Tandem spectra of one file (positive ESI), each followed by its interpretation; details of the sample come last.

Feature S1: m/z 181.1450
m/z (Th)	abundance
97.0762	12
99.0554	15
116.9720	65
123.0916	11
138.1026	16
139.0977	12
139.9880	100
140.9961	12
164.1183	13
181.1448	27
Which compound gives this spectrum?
Tentative composition C9H17N4+. Much of the strong signal is not assigned to this ion. It comes off at 636 s.

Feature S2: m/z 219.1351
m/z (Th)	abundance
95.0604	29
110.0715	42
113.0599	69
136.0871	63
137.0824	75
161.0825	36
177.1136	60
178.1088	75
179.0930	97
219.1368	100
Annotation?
Ion formula C10H15N6+; adduct and structure open. It comes off at 616 s.
Assigned peaks: 95.0604 = C5H7N2+ loss of C5H8N4; 110.0715 = C5H8N3+ loss of C5H7N3; 136.0871 = C7H10N3+ loss of C3H5N3; 137.0824 = C6H9N4+ loss of C4H6N2; 161.0825 = C8H9N4+ loss of C2H6N2; 178.1088 = C8H12N5+ loss of C2H3N; 219.1368 = C10H15N6+ (precursor)

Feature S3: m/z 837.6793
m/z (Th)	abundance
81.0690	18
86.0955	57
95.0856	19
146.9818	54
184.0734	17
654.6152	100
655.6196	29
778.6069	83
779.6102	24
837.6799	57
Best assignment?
Tentative composition C47H95N2NaO6P+. This scan alone may not settle the call. It comes off at 570 s.
Assigned peaks: 81.0690 = C6H9+; 95.0856 = C7H11+; 146.9818 = C2H5NaO4P+; 654.6152 = C42H81NNaO2+ loss of C5H14NO4P; 778.6069 = C44H86NNaO6P+ loss of C3H9N; 837.6799 = C47H95N2NaO6P+ (precursor)

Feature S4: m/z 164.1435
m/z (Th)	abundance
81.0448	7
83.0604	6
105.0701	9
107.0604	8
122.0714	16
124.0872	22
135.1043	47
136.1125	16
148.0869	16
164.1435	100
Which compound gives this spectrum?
Tentative composition C11H18N+. It comes off at 564 s.

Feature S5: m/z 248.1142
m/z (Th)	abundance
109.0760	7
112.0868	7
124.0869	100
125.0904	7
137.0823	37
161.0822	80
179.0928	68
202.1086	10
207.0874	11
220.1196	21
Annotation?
Tentative composition C11H14N5O2+. It comes off at 625 s.
Assigned peaks: 109.0760 = C6H9N2+ loss of C5H5N3O2; 112.0868 = C5H10N3+ loss of C6H4N2O2; 124.0869 = C6H10N3+ loss of C5H4N2O2; 137.0823 = C6H9N4+ loss of C5H5NO2; 161.0822 = C8H9N4+ loss of C3H5NO2; 179.0928 = C8H11N4O+ loss of C3H3NO; 202.1086 = C10H12N5+ loss of CH2O2; 207.0874 = C9H11N4O2+ loss of C2H3N; 220.1196 = C10H14N5O+ loss of CO

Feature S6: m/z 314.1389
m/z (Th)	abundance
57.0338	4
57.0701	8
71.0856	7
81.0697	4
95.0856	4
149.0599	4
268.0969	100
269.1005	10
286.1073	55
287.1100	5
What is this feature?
Likely Coumarin 314, CCOC(=O)c1cc2cc3c4c(c2oc1=O)CCCN4CCC3 or a close isomer (C18H19NO4, [M+H]+). It comes off at 595 s.
Possible structures for C18H19NO4 [M+H]+ (probability): Coumarin 314, CCOC(=O)c1cc2cc3c4c(c2oc1=O)CCCN4CCC3: 0.46; none of these: 0.54
Assigned peaks: 57.0701 = C4H9+; 71.0856 = C5H11+; 81.0697 = C6H9+; 149.0599 = C9H9O2+ loss of C9H11NO2; 268.0969 = C16H14NO3+ loss of C2H6O; 286.1073 = C16H16NO4+ loss of C2H4

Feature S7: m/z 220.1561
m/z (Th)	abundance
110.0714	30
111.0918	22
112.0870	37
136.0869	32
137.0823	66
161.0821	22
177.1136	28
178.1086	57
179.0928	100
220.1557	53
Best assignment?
Tentative composition C11H18N5+. It comes off at 617 s.
Assigned peaks: 110.0714 = C5H8N3+ loss of C6H10N2; 111.0918 = C6H11N2+ loss of C5H7N3; 112.0870 = C5H10N3+ loss of C6H8N2; 136.0869 = C7H10N3+ loss of C4H8N2; 137.0823 = C6H9N4+ loss of C5H9N; 161.0821 = C8H9N4+ loss of C3H9N; 178.1086 = C8H12N5+ loss of C3H6; 220.1557 = C11H18N5+ (precursor)

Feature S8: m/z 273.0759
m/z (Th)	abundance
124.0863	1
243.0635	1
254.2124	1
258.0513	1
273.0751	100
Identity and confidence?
Tentative composition C15H13O5+. It comes off at 596 s.

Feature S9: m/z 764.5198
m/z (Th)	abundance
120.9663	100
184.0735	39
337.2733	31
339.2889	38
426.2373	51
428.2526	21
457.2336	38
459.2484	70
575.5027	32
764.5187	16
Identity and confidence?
Tentative composition C41H76NNaO8P+. It comes off at 617 s.
Possible structures for C41H76NO8P [M+Na]+ (probability): LNAPE 18:1/N-18:2, CCCCCC=CCC=CCCCCCCCC(=O)NCCOP(=O)(O)OCC(O)COC(=O)CCCCCCCC=CCCCCCCCC: 0.30; none of these: 0.70
Assigned peaks: 337.2733 = C21H37O3+; 339.2889 = C21H39O3+; 426.2373 = C20H38NNaO5P+; 428.2526 = C20H40NNaO5P+; 459.2484 = C21H41NaO7P+; 764.5187 = C41H76NNaO8P+ (precursor)

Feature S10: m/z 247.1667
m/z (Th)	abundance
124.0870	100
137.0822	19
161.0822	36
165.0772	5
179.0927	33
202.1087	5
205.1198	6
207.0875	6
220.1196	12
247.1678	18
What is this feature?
Ion formula C12H19N6+; adduct and structure open. This scan alone may not settle the call. It comes off at 631 s.
Assigned peaks: 124.0870 = C6H10N3+ loss of C6H9N3; 137.0822 = C6H9N4+ loss of C6H10N2; 161.0822 = C8H9N4+ loss of C4H10N2; 202.1087 = C10H12N5+ loss of C2H7N; 205.1198 = C9H13N6+ loss of C3H6; 247.1678 = C12H19N6+ (precursor)

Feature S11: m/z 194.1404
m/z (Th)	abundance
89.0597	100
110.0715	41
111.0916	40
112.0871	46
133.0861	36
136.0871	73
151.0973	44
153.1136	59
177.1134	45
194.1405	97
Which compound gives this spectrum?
Tentative composition C9H16N5+. It comes off at 604 s.
Assigned peaks: 110.0715 = C5H8N3+ loss of C4H8N2; 111.0916 = C6H11N2+ loss of C3H5N3; 112.0871 = C5H10N3+ loss of C4H6N2; 136.0871 = C7H10N3+ loss of C2H6N2; 151.0973 = C7H11N4+ loss of C2H5N; 153.1136 = C7H13N4+ loss of C2H3N; 194.1405 = C9H16N5+ (precursor)

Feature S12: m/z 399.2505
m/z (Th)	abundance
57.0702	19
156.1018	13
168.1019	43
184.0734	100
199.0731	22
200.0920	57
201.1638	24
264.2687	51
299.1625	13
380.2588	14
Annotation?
Low-mass fragments fit 156.1018 C8H14NO2+, 57.0702 C4H9+. It comes off at 605 s.

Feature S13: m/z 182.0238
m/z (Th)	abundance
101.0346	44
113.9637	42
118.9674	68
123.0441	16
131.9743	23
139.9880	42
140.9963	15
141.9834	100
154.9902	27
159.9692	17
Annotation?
Low-mass fragments fit 101.0346 C3H5N2O2+. It comes off at 623 s.

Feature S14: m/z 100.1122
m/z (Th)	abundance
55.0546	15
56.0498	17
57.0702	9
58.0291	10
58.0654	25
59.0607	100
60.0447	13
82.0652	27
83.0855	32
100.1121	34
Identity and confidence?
Ion C6H14N+, likely [M+H]+ of C6H13N; structure open. It comes off at 622 s.

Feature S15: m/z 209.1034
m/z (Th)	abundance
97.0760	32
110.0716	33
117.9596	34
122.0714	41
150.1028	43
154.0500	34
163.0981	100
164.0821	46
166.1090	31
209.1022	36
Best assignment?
Tentative composition C9H13N4O2+. It comes off at 620 s.
Assigned peaks: 97.0760 = C5H9N2+ loss of C4H4N2O2; 110.0716 = C5H8N3+ loss of C4H5NO2; 122.0714 = C6H8N3+ loss of C3H5NO2; 150.1028 = C8H12N3+ loss of CHNO2; 163.0981 = C8H11N4+ loss of CH2O2; 164.0821 = C8H10N3O+ loss of CH3NO; 209.1022 = C9H13N4O2+ (precursor)

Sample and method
Mass spectrometer: Q Exactive
Study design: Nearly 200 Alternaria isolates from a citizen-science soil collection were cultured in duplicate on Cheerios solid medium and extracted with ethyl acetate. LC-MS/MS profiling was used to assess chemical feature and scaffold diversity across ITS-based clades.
This injection: method: C18 reverse phase, positive ESI, Q Exactive; run type: standard; extract: ethyl acetate
Data set: Chemical and Genetic Fungal Diversity
Keywords: LCMS, ALTERNARIA
